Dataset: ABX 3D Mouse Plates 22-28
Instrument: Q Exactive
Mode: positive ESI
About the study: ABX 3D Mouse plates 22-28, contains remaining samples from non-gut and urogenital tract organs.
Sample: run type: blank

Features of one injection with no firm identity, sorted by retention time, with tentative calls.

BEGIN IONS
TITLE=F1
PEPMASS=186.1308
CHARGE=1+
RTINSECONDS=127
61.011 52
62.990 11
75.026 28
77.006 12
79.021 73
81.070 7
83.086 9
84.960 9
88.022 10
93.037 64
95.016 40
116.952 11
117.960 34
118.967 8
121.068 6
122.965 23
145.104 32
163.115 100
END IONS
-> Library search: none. Formula: undetermined. By mass alone: 83.086 C6H11+, 81.070 C6H9+.

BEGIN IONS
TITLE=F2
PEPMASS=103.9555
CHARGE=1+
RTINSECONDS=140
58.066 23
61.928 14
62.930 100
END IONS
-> Reads as inorganic or metal-containing ion.

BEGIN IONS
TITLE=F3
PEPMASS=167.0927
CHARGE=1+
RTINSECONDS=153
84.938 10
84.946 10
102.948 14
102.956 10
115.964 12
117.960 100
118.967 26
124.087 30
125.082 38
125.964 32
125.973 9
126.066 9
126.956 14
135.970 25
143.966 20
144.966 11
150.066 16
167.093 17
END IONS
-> Best ion formula, uncertain: C7H11N4O+. The call may need more than this one scan. Some main peaks are unassigned, so the spectrum may be mixed.

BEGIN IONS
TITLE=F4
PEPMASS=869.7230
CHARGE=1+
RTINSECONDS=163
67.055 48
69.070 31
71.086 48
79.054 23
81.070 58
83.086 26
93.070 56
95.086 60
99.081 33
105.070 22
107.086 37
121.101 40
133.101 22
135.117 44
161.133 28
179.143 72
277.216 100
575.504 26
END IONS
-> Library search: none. Formula: undetermined. By mass alone: 161.133 C12H17+, 135.117 C10H15+, 133.101 C10H13+, 121.101 C9H13+, 107.086 C8H11+, 105.070 C8H9+, 95.086 C7H11+, 93.070 C7H9+, 83.086 C6H11+, 81.070 C6H9+, 79.054 C6H7+, 71.086 C5H11+, 69.070 C5H9+, 67.055 C5H7+.

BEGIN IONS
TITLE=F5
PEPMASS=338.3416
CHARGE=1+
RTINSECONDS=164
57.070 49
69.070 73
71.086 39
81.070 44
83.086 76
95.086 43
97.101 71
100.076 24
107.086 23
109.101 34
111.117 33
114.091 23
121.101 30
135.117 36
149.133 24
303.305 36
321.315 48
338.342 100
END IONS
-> Likely formula C22H43NO ([M+H]+, ion C22H44NO+).
Fragment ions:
57.070 C4H9+
69.070 C5H9+
71.086 C5H11+
81.070 C6H9+
83.086 C6H11+
95.086 C7H11+
97.101 C7H13+
100.076 C5H10NO+
107.086 C8H11+
109.101 C8H13+
111.117 C8H15+
114.091 C6H12NO+
121.101 C9H13+
135.117 C10H15+
149.133 C11H17+
303.305 C22H39+ loss of H2O + NH3
321.315 C22H41O+ loss of NH3
338.342 C22H44NO+ precursor

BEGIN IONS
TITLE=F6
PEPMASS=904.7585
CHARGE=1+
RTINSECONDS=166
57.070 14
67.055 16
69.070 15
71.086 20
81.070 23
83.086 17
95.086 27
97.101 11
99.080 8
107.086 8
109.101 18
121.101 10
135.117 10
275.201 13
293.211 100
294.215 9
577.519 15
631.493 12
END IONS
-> Best ion formula, uncertain: C55H102NO8+.
Fragment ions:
57.070 C4H9+
67.055 C5H7+
69.070 C5H9+
71.086 C5H11+
81.070 C6H9+
83.086 C6H11+
95.086 C7H11+
97.101 C7H13+
99.080 C6H11O+
107.086 C8H11+
109.101 C8H13+
121.101 C9H13+
135.117 C10H15+
275.201 C18H27O2+
293.211 C18H29O3+
577.519 C37H69O4+
631.493 C39H67O6+

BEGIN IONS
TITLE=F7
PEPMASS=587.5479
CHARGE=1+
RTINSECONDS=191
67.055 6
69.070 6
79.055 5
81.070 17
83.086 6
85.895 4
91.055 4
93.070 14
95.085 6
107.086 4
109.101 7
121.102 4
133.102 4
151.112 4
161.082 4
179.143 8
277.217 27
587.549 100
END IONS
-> [M+Na]+ of C36H72N2O2; a weak lead is N-[2-(hexadecanoylamino)ethyl]octadecanamide, CCCCCCCCCCCCCCCCCC(=O)NCCNC(=O)CCCCCCCCCCCCCCC or something close to it. This ion alone may not settle the call.
Fragment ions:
67.055 C5H7+
69.070 C5H9+
79.055 C6H7+
81.070 C6H9+
83.086 C6H11+
91.055 C7H7+
93.070 C7H9+
95.085 C7H11+
107.086 C8H11+
109.101 C8H13+
121.102 C9H13+
133.102 C10H13+
151.112 C10H15O+
179.143 C12H19O+
277.217 C18H29O2+
587.549 C36H72N2NaO2+ precursor

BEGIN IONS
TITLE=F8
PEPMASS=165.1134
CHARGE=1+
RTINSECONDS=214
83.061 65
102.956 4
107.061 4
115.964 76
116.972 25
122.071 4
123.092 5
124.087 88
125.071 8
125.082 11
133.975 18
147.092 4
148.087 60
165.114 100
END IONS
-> Best ion formula, uncertain: C8H13N4+.
Fragment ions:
83.061 C4H7N2+ loss of C4H6N2
107.061 C6H7N2+ loss of C2H6N2
122.071 C6H8N3+ loss of C2H5N
123.092 C7H11N2+ loss of CH2N2
124.087 C6H10N3+ loss of C2H3N
125.082 C5H9N4+ loss of C3H4
148.087 C8H10N3+ loss of NH3
165.114 C8H13N4+ precursor

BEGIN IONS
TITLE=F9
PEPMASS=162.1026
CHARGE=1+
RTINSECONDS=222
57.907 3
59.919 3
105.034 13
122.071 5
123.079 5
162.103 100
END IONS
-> Composition C9H12N3+; not identified further. This scan alone may not settle the call.

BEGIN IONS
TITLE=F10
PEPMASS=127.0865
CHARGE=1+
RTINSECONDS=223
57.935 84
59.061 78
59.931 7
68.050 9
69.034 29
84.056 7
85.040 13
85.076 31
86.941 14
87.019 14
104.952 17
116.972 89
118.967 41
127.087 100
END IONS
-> Likely formula C6H10N2O ([M+H]+, ion C6H11N2O+).

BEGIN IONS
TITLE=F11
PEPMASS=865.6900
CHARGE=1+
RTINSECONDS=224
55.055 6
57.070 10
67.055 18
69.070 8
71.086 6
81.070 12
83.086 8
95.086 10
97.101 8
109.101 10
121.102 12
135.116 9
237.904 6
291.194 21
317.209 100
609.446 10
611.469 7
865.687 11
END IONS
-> Best ion formula, uncertain: C53H94NaO7+.
Fragment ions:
55.055 C4H7+
57.070 C4H9+
67.055 C5H7+
69.070 C5H9+
71.086 C5H11+
81.070 C6H9+
83.086 C6H11+
95.086 C7H11+
97.101 C7H13+
109.101 C8H13+
121.102 C9H13+
135.116 C10H15+
317.209 C18H30NaO3+
609.446 C37H62NaO5+
611.469 C39H63O5+
865.687 C53H94NaO7+ precursor

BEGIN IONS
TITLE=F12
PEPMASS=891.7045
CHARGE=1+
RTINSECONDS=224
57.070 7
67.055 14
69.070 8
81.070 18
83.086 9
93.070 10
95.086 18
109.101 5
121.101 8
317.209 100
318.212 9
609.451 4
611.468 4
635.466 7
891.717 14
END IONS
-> Best ion formula, uncertain: C55H96NaO7+.
Fragment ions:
57.070 C4H9+
67.055 C5H7+
69.070 C5H9+
81.070 C6H9+
83.086 C6H11+
93.070 C7H9+
95.086 C7H11+
109.101 C8H13+
121.101 C9H13+
317.209 C18H30NaO3+
635.466 C39H64NaO5+

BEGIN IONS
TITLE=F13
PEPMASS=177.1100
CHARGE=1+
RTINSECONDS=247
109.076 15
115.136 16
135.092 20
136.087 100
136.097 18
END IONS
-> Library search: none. Formula: undetermined. By mass alone: 136.097 C5H14NO3+, 109.076 C6H9N2+.

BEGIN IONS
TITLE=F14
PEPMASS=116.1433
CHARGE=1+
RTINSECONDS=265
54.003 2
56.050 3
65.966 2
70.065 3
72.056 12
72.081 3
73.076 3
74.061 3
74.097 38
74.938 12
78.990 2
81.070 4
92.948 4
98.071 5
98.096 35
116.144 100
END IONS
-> Likely formula C7H17N ([M+H]+, ion C7H18N+).

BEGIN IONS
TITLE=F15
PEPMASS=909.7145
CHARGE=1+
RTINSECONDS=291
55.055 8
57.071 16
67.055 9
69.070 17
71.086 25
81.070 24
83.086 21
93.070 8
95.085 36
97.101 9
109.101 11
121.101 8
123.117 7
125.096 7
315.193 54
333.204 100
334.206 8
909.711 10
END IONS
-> Best ion formula, uncertain: C55H98NaO8+.
Fragment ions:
55.055 C4H7+
57.071 C4H9+
67.055 C5H7+
69.070 C5H9+
71.086 C5H11+
81.070 C6H9+
83.086 C6H11+
93.070 C7H9+
95.085 C7H11+
97.101 C7H13+
109.101 C8H13+
121.101 C9H13+
123.117 C9H15+
125.096 C8H13O+
315.193 C18H28NaO3+
333.204 C18H30NaO4+
909.711 C55H98NaO8+ precursor

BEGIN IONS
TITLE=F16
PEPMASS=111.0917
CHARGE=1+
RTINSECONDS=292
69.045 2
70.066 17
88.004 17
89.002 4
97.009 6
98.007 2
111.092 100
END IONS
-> Composition C6H11N2+; not identified further.

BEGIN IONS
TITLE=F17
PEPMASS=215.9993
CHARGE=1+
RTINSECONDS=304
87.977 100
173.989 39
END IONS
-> Reads as inorganic or metal-containing ion.

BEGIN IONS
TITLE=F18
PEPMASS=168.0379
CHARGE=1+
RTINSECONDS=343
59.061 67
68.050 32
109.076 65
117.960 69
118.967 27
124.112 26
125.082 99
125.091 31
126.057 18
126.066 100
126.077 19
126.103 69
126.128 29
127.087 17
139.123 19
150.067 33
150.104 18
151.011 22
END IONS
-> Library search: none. Formula: undetermined. Mass differences fit NH3 to 151.011. By mass alone: 59.061 C2H7N2+.

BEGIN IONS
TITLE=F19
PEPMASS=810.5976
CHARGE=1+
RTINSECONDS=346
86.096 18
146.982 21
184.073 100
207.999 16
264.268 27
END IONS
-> Likely formula C46H84NO8P ([M+H]+, ion C46H85NO8P+). This scan alone may not settle the call.
Fragment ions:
86.096 C5H12N+
184.073 C5H15NO4P+
264.268 C18H34N+

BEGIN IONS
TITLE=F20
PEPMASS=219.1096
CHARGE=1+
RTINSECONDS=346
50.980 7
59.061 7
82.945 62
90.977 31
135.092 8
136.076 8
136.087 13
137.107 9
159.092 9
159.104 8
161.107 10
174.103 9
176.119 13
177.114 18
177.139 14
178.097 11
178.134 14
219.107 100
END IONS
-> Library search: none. Formula: undetermined. By mass alone: 137.107 C8H13N2+, 136.076 C8H10NO+, 135.092 C8H11N2+, 59.061 C2H7N2+.

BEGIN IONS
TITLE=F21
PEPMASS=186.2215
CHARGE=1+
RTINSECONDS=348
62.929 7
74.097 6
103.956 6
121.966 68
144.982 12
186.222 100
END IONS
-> Best ion formula, uncertain: C12H28N+.

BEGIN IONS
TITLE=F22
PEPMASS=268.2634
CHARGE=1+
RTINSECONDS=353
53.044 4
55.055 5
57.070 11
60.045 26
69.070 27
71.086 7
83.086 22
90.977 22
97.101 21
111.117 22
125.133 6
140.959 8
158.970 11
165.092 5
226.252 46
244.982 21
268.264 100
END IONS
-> Best ion formula, uncertain: C17H34NO+.
Fragment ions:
55.055 C4H7+
57.070 C4H9+
60.045 C2H6NO+
69.070 C5H9+
71.086 C5H11+
83.086 C6H11+
97.101 C7H13+
111.117 C8H15+
125.133 C9H17+
226.252 C15H32N+ loss of C2H2O
268.264 C17H34NO+ precursor

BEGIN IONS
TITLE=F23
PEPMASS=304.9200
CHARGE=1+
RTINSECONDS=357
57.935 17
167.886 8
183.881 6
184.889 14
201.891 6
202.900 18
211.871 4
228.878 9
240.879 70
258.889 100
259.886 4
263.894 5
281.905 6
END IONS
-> Reads as inorganic or metal-containing ion.

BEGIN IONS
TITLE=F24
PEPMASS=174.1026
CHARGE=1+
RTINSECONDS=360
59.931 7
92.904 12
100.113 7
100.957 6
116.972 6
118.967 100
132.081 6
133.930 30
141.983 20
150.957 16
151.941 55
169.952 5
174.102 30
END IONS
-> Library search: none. Formula: undetermined. By mass alone: 132.081 C9H10N+.

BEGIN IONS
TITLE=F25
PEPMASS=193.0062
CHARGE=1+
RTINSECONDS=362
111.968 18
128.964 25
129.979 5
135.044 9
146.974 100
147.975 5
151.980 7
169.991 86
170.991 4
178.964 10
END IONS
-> Reads as inorganic or metal-containing ion.
